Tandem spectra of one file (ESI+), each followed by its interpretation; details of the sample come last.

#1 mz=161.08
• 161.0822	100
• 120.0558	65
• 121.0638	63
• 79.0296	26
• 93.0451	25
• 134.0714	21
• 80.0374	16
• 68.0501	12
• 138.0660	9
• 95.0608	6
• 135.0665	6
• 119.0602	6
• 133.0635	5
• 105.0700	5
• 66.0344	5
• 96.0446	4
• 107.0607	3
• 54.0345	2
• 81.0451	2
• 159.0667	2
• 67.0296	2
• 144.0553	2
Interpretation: By mass alone: 96.0446 C5H6NO+, 95.0608 C5H7N2+, 93.0451 C5H5N2+, 79.0296 C4H3N2+, 68.0501 C4H6N+, 66.0344 C4H4N+. tR 10.3 min.

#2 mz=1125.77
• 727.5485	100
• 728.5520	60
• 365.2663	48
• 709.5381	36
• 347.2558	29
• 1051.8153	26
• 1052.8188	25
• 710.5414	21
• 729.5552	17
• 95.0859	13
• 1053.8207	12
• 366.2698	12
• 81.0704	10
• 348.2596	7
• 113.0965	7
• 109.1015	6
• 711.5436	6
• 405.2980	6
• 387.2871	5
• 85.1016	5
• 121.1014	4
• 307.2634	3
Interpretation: By mass alone: 113.0965 C7H13O+, 109.1015 C8H13+, 95.0859 C7H11+, 85.1016 C6H13+, 81.0704 C6H9+. tR 10.3 min.

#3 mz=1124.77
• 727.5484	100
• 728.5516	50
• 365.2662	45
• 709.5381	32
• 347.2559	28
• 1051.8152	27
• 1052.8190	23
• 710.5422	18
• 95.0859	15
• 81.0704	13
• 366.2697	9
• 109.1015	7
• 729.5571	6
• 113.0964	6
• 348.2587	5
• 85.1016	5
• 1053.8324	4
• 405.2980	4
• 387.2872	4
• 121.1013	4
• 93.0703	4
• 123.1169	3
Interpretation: By mass alone: 113.0964 C7H13O+, 109.1015 C8H13+, 95.0859 C7H11+, 81.0704 C6H9+. tR 10.4 min.

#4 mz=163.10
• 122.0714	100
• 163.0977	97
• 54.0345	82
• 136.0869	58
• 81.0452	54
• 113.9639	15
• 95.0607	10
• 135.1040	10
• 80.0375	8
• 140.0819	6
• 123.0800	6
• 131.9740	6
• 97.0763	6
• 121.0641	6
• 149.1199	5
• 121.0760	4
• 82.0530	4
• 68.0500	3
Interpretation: By mass alone: 95.0607 C5H7N2+, 81.0452 C4H5N2+. tR 10.3 min.

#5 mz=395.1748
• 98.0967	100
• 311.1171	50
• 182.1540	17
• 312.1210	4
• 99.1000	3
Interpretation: By mass alone: 98.0967 C6H12N+. tR 10.4 min.

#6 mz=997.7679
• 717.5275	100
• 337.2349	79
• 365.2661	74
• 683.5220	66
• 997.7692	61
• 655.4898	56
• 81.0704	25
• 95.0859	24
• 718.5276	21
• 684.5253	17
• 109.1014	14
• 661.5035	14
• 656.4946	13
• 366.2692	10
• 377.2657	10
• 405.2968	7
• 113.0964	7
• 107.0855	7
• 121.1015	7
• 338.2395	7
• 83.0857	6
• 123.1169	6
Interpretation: By mass alone: 113.0964 C7H13O+, 109.1014 C8H13+, 107.0855 C8H11+, 95.0859 C7H11+, 83.0857 C6H11+, 81.0704 C6H9+. tR 10.3 min.

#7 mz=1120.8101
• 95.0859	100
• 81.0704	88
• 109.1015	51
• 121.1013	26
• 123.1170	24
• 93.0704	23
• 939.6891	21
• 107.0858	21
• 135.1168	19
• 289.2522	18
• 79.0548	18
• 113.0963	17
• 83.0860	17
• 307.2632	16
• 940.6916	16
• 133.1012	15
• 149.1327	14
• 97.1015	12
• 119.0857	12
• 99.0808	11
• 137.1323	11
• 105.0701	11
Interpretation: By mass alone: 149.1327 C11H17+, 137.1323 C10H17+, 133.1012 C10H13+, 119.0857 C9H11+, 113.0963 C7H13O+, 109.1015 C8H13+, 107.0858 C8H11+, 105.0701 C8H9+, 99.0808 C6H11O+, 97.1015 C7H13+, 95.0859 C7H11+, 93.0704 C7H9+, 83.0860 C6H11+, 81.0704 C6H9+, 79.0548 C6H7+. tR 10.3 min.

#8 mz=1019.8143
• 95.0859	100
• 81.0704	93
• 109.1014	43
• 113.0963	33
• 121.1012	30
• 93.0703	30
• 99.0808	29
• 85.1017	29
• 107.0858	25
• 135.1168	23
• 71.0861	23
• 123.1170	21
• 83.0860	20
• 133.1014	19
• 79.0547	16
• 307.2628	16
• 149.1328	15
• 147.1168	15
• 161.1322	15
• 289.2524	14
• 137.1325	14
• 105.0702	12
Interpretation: By mass alone: 161.1322 C12H17+, 149.1328 C11H17+, 147.1168 C11H15+, 137.1325 C10H17+, 133.1014 C10H13+, 113.0963 C7H13O+, 109.1014 C8H13+, 107.0858 C8H11+, 105.0702 C8H9+, 99.0808 C6H11O+, 95.0859 C7H11+, 93.0703 C7H9+, 85.1017 C6H13+, 83.0860 C6H11+, 81.0704 C6H9+, 79.0547 C6H7+, 71.0861 C5H11+. tR 10.4 min.

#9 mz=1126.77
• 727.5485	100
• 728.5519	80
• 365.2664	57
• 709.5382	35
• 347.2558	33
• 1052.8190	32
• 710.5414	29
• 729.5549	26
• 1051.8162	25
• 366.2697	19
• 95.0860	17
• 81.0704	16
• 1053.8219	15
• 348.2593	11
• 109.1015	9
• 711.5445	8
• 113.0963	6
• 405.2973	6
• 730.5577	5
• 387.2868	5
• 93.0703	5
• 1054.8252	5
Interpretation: By mass alone: 113.0963 C7H13O+, 109.1015 C8H13+, 95.0860 C7H11+, 81.0704 C6H9+. tR 10.2 min.

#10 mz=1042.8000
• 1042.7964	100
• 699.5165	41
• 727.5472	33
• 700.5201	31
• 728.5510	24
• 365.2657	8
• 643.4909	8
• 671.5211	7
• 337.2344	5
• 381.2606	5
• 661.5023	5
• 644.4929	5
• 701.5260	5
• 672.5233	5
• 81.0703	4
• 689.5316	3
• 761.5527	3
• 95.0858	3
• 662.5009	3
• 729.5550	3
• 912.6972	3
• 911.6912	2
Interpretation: By mass alone: 95.0858 C7H11+, 81.0703 C6H9+. tR 10.4 min.

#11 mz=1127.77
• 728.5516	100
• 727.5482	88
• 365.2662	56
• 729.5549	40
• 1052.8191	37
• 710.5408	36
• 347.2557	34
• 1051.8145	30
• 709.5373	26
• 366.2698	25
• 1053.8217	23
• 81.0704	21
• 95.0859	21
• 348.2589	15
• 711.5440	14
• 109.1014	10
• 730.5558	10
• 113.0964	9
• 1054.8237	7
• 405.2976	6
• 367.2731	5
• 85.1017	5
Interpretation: By mass alone: 113.0964 C7H13O+, 109.1014 C8H13+, 95.0859 C7H11+, 85.1017 C6H13+, 81.0704 C6H9+. tR 10.3 min.

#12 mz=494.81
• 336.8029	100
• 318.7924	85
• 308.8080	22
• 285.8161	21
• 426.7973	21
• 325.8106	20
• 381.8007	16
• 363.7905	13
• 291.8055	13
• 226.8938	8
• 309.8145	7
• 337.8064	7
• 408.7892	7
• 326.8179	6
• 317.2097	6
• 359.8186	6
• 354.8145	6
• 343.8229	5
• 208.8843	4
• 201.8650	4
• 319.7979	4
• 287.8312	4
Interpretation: Likely inorganic or metal-containing ion. Estimated probability 0.80. tR 10.4 min.

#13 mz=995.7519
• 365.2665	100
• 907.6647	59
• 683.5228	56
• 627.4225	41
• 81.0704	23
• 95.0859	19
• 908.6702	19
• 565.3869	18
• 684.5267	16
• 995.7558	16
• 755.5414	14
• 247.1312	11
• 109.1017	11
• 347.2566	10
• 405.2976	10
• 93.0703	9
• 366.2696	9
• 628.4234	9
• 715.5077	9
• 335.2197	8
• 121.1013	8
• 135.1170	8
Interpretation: By mass alone: 109.1017 C8H13+, 95.0859 C7H11+, 93.0703 C7H9+, 81.0704 C6H9+. tR 10.3 min.

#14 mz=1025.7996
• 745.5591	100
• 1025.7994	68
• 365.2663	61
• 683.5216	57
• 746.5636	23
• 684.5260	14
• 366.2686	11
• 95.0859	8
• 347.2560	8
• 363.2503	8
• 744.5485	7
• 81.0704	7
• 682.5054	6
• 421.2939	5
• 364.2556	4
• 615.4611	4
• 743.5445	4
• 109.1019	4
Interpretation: By mass alone: 95.0859 C7H11+, 81.0704 C6H9+. tR 10.3 min.

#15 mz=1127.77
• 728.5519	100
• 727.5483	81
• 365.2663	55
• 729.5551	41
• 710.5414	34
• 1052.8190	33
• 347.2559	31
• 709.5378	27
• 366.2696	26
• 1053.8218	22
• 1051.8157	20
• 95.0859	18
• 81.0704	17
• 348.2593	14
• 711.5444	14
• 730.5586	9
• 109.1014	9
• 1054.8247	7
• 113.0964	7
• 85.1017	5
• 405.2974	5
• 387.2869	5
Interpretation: By mass alone: 113.0964 C7H13O+, 109.1014 C8H13+, 95.0859 C7H11+, 85.1017 C6H13+, 81.0704 C6H9+. tR 10.3 min.

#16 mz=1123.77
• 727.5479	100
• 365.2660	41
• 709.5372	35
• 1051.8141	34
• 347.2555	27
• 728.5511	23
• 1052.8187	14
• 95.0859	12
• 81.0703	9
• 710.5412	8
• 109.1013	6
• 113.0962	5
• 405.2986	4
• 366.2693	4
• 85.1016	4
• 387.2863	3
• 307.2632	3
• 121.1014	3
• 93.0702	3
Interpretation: By mass alone: 109.1013 C8H13+, 95.0859 C7H11+, 81.0703 C6H9+. tR 10.4 min.

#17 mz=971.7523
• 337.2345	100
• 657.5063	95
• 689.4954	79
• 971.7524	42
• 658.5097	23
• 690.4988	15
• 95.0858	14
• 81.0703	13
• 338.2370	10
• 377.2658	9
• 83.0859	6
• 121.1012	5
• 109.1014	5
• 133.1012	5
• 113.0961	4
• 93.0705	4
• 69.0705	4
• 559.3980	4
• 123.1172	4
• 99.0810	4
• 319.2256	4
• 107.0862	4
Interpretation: By mass alone: 95.0858 C7H11+, 83.0859 C6H11+, 81.0703 C6H9+. tR 10.3 min.

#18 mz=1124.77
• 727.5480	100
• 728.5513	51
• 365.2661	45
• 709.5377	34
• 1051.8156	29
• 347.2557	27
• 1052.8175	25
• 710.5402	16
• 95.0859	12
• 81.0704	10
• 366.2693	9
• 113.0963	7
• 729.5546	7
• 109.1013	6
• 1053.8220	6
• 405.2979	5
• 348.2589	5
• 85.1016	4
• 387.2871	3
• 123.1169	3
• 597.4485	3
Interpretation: By mass alone: 113.0963 C7H13O+, 109.1013 C8H13+, 95.0859 C7H11+, 81.0704 C6H9+. tR 10.3 min.

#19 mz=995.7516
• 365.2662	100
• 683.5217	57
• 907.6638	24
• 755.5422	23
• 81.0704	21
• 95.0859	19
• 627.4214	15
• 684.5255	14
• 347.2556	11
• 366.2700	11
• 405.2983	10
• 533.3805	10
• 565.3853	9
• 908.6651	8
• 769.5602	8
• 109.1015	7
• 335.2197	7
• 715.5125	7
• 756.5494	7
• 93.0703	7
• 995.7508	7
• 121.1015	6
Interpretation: By mass alone: 109.1015 C8H13+, 95.0859 C7H11+, 93.0703 C7H9+, 81.0704 C6H9+. tR 10.4 min.

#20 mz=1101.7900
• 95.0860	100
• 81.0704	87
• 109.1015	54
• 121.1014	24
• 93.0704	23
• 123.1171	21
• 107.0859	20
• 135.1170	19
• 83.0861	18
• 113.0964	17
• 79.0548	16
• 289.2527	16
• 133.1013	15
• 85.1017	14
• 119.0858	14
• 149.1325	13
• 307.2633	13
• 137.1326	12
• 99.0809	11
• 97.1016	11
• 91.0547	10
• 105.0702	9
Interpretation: By mass alone: 149.1325 C11H17+, 137.1326 C10H17+, 133.1013 C10H13+, 119.0858 C9H11+, 113.0964 C7H13O+, 109.1015 C8H13+, 107.0859 C8H11+, 105.0702 C8H9+, 99.0809 C6H11O+, 97.1016 C7H13+, 95.0860 C7H11+, 93.0704 C7H9+, 91.0547 C7H7+, 85.1017 C6H13+, 83.0861 C6H11+, 81.0704 C6H9+, 79.0548 C6H7+. tR 10.3 min.

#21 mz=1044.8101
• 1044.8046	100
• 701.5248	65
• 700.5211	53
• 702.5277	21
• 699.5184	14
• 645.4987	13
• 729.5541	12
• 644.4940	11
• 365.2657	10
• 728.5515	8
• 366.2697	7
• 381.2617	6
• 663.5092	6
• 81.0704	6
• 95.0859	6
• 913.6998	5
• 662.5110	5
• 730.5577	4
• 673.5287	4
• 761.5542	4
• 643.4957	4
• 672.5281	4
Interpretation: By mass alone: 95.0859 C7H11+, 81.0704 C6H9+. tR 10.3 min.

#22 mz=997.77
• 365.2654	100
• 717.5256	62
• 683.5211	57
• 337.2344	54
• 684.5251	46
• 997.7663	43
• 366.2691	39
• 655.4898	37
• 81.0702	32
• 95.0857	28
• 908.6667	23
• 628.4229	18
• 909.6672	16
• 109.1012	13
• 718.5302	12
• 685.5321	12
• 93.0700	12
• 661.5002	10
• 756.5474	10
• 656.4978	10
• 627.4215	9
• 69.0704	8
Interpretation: By mass alone: 109.1012 C8H13+, 95.0857 C7H11+, 93.0700 C7H9+, 81.0702 C6H9+, 69.0704 C5H9+. tR 10.3 min.

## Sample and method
Source: Euphorbiaceae
MS platform: Q-Exactive Plus
Study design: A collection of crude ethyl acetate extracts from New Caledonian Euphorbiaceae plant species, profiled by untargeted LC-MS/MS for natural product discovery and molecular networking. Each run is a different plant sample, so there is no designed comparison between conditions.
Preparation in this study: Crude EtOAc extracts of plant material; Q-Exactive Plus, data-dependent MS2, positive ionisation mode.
Setting: New Caledonia
Extract: ethyl acetate
Method: Q-Exactive Plus, ddMS2, positive mode
Material: plant crude extract
Data set: New Caledonian Euphorbiaceae part1
Repository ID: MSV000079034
